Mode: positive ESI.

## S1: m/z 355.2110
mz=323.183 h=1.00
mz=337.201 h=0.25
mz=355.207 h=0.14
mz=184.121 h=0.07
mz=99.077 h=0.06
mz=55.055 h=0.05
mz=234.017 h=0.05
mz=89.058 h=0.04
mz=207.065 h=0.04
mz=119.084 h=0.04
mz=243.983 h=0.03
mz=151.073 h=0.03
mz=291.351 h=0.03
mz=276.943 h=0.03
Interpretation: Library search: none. No formula scored well. Precursor loses H2O to 337.201, CH4O to 323.183. RT = 14.2 min

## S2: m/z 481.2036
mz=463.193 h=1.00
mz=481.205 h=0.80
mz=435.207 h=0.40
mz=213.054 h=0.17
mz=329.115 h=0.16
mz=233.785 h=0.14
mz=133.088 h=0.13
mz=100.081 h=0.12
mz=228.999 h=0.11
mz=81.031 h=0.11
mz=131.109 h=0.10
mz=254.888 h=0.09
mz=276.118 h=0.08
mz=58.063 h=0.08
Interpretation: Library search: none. No formula scored well. Precursor loses H2O to 463.193. RT = 14.5 min

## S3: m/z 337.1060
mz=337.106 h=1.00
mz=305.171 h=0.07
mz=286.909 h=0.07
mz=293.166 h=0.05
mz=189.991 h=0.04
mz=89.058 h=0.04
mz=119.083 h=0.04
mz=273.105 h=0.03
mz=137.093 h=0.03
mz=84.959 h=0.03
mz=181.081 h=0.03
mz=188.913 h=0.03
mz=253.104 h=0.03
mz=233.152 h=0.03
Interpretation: Ion formula probably C18H18NaO5+. Another ion of the same compound would help confirm this. RT = 14.2 min

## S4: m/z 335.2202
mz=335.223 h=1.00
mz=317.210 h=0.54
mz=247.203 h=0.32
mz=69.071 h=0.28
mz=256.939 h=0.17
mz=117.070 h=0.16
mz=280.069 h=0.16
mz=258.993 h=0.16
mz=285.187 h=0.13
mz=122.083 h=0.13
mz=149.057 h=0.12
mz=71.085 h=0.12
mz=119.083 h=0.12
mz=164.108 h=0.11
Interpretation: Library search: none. No formula scored well. Precursor loses H2O to 317.210. RT = 14.3 min

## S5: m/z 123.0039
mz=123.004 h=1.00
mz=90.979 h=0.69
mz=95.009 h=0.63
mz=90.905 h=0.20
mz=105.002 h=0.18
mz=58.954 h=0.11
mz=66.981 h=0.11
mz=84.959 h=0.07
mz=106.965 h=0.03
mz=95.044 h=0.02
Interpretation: Reads as inorganic or metal-containing ion. RT = 14.6 min

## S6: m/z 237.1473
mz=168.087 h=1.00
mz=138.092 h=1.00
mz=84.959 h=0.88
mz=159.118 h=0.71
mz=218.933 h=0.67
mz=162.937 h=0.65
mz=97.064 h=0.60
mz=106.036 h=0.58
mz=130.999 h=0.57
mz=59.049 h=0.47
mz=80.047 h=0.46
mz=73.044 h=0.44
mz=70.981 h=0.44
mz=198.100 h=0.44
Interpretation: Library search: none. No formula scored well. RT = 14.2 min

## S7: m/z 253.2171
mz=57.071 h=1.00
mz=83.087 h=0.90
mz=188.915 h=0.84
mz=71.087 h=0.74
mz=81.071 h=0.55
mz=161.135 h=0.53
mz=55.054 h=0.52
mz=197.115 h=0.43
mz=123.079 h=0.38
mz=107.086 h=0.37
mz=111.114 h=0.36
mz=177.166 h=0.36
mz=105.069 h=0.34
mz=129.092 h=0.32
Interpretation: The ion is C16H29O2+. Some main peaks are unassigned, so the spectrum may be mixed. RT = 14.4 min

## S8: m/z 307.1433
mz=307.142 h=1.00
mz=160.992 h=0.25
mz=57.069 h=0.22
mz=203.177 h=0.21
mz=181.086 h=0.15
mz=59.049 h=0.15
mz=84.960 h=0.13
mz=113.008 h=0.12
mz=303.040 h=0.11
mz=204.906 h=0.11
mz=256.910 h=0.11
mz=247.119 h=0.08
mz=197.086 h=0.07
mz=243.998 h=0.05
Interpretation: The ion is C17H20N2NaO2+. Another ion of the same compound would help confirm this. RT = 14.6 min

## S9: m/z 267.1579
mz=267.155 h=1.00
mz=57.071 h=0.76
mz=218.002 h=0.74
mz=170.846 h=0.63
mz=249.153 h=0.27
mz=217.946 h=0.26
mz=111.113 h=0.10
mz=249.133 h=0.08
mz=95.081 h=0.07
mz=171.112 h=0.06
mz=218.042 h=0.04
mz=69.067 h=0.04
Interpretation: Ion formula probably C13H24NaO4+. Another ion of the same compound would help confirm this. RT = 14.4 min

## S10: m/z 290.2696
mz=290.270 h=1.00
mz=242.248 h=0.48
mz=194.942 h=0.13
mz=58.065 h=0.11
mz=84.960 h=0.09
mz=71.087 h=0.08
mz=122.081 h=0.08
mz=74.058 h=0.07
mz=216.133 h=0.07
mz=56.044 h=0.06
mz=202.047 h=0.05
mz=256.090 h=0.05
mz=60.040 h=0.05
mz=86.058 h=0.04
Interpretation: C16H36NO3+; most likely C16H35NO3 as [M+H]+. No structure assigned. RT = 14.4 min.
Peaks:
290.270 = C16H36NO3+ precursor
242.248 = C15H32NO+
122.081 = C4H12NO3+
71.087 = C5H11+
58.065 = C3H8N+

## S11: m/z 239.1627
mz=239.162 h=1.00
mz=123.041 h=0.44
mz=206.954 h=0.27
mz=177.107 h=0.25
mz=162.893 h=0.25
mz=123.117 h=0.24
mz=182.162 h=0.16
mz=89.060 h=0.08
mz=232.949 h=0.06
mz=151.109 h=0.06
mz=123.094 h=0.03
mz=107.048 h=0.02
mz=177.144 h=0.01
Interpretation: Ion formula probably C12H24NaO3+. Another ion of the same compound would help confirm this. RT = 14.3 min

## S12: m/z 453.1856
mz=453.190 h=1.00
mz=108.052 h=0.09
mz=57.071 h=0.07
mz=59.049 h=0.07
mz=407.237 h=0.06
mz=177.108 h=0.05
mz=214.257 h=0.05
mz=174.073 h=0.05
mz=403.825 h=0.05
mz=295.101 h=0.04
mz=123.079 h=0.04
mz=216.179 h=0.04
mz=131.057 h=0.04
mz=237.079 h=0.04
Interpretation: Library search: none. No formula scored well. RT = 14.5 min

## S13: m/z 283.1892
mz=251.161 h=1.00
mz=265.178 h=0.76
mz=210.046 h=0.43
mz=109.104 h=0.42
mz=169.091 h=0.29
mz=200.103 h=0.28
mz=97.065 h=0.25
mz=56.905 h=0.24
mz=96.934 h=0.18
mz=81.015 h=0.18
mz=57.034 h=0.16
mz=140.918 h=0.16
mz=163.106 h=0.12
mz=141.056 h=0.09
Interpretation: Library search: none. No formula scored well. Precursor loses H2O to 265.178, CH4O to 251.161. RT = 14.5 min

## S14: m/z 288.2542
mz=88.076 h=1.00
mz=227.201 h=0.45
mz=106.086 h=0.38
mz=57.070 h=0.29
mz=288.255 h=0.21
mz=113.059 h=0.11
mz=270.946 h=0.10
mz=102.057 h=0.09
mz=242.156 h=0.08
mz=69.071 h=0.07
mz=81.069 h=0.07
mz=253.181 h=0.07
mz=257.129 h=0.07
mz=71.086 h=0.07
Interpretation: [M+H]+ of C16H33NO3; a weak lead is Lauryl diethanolamide, CCCCCCCCCCCC(=O)N(CCO)CCO or something close to it. Class: Fatty Acyls. RT = 14.3 min.
Ranked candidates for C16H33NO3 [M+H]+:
Lauryl diethanolamide, CCCCCCCCCCCC(=O)N(CCO)CCO, p=0.56
other, p=0.44
Peaks:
288.255 = C16H34NO3+ precursor
227.201 = C14H27O2+
113.059 = C6H9O2+
106.086 = C4H12NO2+
88.076 = C4H10NO+
81.069 = C6H9+
71.086 = C5H11+
69.071 = C5H9+
57.070 = C4H9+

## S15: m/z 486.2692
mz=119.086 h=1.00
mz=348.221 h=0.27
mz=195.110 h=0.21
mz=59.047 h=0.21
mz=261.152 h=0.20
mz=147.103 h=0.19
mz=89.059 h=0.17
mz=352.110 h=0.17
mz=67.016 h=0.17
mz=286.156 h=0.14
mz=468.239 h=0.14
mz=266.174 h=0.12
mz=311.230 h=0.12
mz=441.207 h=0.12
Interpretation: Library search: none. No formula scored well. RT = 14.5 min

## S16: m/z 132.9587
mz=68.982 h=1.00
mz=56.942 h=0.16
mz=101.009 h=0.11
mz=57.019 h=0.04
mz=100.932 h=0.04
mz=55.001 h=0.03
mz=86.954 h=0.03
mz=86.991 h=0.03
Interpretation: Reads as inorganic or metal-containing ion. RT = 14.3 min

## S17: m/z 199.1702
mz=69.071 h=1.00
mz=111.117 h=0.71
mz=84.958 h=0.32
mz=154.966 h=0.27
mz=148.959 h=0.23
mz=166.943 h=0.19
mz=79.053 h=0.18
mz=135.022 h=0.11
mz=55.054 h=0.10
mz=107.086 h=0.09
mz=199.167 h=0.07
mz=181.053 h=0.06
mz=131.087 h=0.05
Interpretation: C12H23O2+; most likely C12H22O2 as [M+H]+. No structure assigned. RT = 14.4 min.
Ranked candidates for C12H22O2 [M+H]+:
1-Octen-3-yl butyrate, C=CC(CCCCC)OC(=O)CCC, p=0.09
2-Octenyl butyrate, CCCCCC=CCOC(=O)CCC, p=0.07
5-Dodecanolide, CCCCCCCC1CCCC(=O)O1, p=0.05
other, p=0.79
Peaks:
111.117 = C8H15+
107.086 = C8H11+
79.053 = C6H7+
69.071 = C5H9+
55.054 = C4H7+

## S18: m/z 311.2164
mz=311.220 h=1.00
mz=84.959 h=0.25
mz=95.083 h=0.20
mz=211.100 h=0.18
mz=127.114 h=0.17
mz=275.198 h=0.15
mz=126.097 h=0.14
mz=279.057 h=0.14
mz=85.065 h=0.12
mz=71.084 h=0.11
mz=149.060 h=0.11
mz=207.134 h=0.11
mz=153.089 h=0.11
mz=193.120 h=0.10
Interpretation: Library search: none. No formula scored well. RT = 14.2 min

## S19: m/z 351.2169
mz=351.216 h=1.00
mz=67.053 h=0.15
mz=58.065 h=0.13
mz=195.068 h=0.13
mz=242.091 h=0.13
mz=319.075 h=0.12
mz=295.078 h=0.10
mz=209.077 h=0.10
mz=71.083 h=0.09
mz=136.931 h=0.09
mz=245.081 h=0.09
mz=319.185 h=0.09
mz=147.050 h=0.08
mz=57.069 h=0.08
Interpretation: Ion formula probably C20H31O5+. RT = 14.2 min

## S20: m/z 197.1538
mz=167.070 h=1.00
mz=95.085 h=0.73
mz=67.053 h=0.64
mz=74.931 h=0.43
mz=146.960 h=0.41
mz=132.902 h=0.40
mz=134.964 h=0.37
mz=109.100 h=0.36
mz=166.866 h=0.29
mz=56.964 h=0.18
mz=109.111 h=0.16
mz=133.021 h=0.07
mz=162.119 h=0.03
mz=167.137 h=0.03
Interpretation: C12H21O2+; most likely C12H20O2 as [M+H]+. No structure assigned. Some main peaks are unassigned, so the spectrum may be mixed. RT = 14.3 min

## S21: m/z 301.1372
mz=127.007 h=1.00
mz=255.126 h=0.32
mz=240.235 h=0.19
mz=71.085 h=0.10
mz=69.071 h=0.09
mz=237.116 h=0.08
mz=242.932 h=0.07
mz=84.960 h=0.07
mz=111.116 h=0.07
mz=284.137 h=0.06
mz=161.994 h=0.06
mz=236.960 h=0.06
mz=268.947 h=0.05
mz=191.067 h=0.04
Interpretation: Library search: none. No formula scored well. RT = 14.3 min

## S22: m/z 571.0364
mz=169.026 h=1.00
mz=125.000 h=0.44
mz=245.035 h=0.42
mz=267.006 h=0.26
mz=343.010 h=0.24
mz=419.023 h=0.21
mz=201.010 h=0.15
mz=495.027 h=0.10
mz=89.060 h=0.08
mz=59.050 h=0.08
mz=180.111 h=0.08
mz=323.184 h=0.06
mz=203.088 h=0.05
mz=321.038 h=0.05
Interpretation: C16H33Cl4O9P2+; most likely C16H32Cl4O9P2 as [M+H]+. No structure assigned. Class: Organic phosphoric acids and derivatives. RT = 14.2 min.
Ranked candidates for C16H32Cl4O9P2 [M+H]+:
CC(Cl)COP(=O)(OCCOCCOP(=O)(OCC(C)Cl)OCC(C)Cl)OCC(C)Cl, p=0.22
CC(CCl)OP(=O)(OCCOCCOP(=O)(OC(C)CCl)OC(C)CCl)OC(C)CCl, p=0.19
O=P(OCCCCl)(OCCCCl)OCCOCCOP(=O)(OCCCCl)OCCCCl, p=0.04
other, p=0.55
Peaks:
419.023 = C15H24Cl3O3P2+
89.060 = C4H9O2+

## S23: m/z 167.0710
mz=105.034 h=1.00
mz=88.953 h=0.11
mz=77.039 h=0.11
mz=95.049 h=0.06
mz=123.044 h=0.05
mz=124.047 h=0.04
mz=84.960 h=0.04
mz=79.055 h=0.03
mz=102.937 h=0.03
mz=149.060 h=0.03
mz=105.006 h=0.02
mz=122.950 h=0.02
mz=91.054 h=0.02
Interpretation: [M+H]+ of C9H10O3, probably 2-Hydroxyethyl benzoate, O=C(OCCO)c1ccccc1. RT = 14.2 min.
Ranked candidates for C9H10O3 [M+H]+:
2-Hydroxyethyl benzoate, O=C(OCCO)c1ccccc1, p=0.74
other, p=0.26
Peaks:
123.044 = C7H7O2+
105.034 = C7H5O+ benzoyl
95.049 = C6H7O+
77.039 = C6H5+ phenyl

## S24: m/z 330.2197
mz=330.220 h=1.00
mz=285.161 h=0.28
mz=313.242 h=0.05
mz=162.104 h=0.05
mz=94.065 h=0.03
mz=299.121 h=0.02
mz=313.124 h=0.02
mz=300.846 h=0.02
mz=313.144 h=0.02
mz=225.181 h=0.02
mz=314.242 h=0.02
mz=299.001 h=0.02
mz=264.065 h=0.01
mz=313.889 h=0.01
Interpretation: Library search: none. No formula scored well. Precursor loses C2H7N to 285.161. RT = 14.6 min

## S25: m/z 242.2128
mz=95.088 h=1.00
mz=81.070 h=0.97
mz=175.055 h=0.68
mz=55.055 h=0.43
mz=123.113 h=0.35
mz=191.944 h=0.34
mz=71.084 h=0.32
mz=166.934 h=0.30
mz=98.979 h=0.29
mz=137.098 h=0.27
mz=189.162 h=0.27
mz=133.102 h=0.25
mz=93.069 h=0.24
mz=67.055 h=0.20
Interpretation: Ion formula probably C14H28NO2+. Some main peaks are unassigned, so the spectrum may be mixed. RT = 14.2 min

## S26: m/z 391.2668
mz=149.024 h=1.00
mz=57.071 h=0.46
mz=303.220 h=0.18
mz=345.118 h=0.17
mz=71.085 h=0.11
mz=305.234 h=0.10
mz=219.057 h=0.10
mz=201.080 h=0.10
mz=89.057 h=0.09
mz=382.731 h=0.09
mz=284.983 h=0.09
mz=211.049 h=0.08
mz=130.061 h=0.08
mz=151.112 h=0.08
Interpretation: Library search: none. No formula scored well. RT = 14.5 min

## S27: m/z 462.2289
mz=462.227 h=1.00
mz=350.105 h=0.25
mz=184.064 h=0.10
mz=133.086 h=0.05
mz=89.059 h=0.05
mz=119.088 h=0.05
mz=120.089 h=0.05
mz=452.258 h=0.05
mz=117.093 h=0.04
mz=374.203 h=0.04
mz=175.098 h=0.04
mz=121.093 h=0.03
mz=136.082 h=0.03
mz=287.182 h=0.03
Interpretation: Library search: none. No formula scored well. RT = 14.5 min

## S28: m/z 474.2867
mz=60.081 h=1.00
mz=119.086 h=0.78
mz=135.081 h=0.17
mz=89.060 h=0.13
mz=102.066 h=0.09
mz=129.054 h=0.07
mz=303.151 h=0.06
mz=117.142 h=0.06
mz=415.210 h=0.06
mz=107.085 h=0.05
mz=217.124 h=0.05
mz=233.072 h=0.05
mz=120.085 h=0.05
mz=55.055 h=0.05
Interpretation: Ion formula probably C27H40NO6+. RT = 14.4 min.
Peaks:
415.210 = C24H31O6+
217.124 = C14H17O2+
135.081 = C9H11O+
129.054 = C6H9O3+
119.086 = C9H11+
107.085 = C8H11+
60.081 = C3H10N+
55.055 = C4H7+

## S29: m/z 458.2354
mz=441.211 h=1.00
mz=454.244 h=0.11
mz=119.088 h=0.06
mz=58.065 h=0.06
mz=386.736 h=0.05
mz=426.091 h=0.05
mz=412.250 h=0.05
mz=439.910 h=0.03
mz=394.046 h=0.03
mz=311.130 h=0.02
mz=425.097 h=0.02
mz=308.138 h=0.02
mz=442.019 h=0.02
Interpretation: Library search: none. Ranked ion formulas (unconfirmed): C26H36NO4S+ 0.37. RT = 14.5 min

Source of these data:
Organism: Mus musculus
Mass spectrometer: 6545 Q-TOF LC/MS
Treatment: untreated
Latitude and longitude as deposited: 40.00 N, 83.02 W
Health: healthy
Material: bronchoalveolar lavage fluid
Extract: chloroform-methanol-water (1:3:1)
Title: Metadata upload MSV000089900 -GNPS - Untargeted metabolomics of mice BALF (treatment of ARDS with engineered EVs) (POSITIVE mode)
